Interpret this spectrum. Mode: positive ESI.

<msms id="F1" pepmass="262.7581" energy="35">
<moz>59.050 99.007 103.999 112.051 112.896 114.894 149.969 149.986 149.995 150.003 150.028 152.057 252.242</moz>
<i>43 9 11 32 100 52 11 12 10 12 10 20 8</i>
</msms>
No formula scored well. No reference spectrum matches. The spectrum may be mixed. Retention 3.7 min.

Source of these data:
Organism or sample type: Vibrio cholerae
Mass spectrometer: Thermo Fusion Orbitrap
Study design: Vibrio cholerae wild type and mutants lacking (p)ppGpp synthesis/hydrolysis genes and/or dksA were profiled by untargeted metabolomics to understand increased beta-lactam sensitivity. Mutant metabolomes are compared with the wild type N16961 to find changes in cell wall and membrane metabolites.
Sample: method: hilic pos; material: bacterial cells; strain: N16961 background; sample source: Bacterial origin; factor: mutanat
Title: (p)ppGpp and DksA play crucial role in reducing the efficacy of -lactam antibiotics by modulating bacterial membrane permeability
